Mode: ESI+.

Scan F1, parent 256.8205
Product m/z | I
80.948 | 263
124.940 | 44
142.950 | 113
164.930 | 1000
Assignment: Likely inorganic or metal-containing ion. Confidence 0.65. Elutes at 0.3 min.

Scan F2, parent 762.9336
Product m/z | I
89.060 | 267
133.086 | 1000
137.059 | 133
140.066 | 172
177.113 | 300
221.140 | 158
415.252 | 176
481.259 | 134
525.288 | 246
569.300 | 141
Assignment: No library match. No confident formula. By mass alone: 133.086 C6H13O3+, 89.060 C4H9O2+. Elutes at 4.1 min.

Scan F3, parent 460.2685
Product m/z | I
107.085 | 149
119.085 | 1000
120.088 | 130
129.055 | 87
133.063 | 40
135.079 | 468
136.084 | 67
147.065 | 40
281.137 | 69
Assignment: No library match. No confident formula. By mass alone: 129.055 C6H9O3+, 119.085 C9H11+, 107.085 C8H11+. Elutes at 5.8 min.

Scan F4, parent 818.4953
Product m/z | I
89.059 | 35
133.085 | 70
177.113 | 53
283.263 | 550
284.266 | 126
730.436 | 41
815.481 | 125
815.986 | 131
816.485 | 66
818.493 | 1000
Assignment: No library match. No confident formula. By mass alone: 89.059 C4H9O2+. Elutes at 7.5 min.

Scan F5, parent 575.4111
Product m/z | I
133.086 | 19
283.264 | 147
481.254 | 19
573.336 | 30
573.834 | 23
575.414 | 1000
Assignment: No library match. Tentative formulas, best first: C38H55O4+ (score 0.10, explains 53%). Elutes at 7.6 min.

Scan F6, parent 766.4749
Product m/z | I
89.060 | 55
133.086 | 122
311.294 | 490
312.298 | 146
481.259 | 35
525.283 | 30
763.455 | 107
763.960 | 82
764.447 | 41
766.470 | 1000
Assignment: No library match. No confident formula. By mass alone: 133.086 C6H13O3+, 89.060 C4H9O2+. Elutes at 8.1 min.

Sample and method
Organism: Leptospira
Instrument: maXis
This injection: medium: minimal medium; method: C18 LC-MS/MS positive mode, maXis; strain: Manilae
Study: Leptospira-media-test
Repository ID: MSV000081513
